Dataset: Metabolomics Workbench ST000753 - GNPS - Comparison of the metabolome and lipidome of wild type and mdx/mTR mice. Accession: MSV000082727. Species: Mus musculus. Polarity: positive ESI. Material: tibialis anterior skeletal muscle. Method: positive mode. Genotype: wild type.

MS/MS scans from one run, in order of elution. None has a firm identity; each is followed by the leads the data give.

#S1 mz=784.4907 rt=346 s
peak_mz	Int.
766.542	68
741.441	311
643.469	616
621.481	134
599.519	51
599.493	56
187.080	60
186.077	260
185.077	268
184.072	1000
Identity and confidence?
Best ion formula, uncertain: C43H72NNaO8P+.

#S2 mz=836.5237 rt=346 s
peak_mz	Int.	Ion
695.503	251	C47H67O4+
651.533	1000	C43H71O4+
What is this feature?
Best ion formula, uncertain: C49H75NO8P+.

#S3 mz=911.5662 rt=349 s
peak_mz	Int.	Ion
911.563	673	C49H84O13P+ precursor
780.547	50
726.555	100	C42H79O7P+•
651.531	1000
341.308	35
Best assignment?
Best ion formula, uncertain: C49H84O13P+. Another ion of the same compound would help confirm this.

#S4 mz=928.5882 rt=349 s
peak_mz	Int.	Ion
928.582	261	C49H87NO13P+ precursor
911.565	175	C49H84O13P+ (loss of NH3)
651.534	1000
Identity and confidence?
A weak lead: PI 40:6, C49H83O13P, [M+NH4]+.

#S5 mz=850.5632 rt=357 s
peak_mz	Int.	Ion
832.586	255
792.553	499	C45H79NO8P+ (loss of C2H2O2)
651.534	1000
524.375	35
184.073	153	C5H15NO4P+
What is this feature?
C47H81NO10P+; most likely C47H80NO10P as [M+H]+. No structure assigned.
Chance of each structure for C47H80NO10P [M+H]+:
CCC=CCC=CCC=CCC=CCC=CCC=CCCC(=O)OC(COC(=O)CCCCCCCCCCCCCCCCC)COP(=O)(O)OCCNCC(=O)O, p=11%
none of these, p=89%

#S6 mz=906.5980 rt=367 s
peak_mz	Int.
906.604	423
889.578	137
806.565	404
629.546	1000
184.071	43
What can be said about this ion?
A weak lead: PI 38:4, C47H83O13P, [M+NH4]+. The selected precursor is its M+2 isotope peak.

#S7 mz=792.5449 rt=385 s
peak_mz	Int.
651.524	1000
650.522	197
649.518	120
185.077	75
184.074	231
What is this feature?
Best ion formula, uncertain: C45H77NO8P+. The selected precursor is its M+2 isotope peak.

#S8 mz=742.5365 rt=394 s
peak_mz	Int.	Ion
601.519	1000	C39H69O4+
184.073	201	C5H15NO4P+
What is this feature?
Best ion formula, uncertain: C41H77NO8P+. Class: Glycerophospholipids.
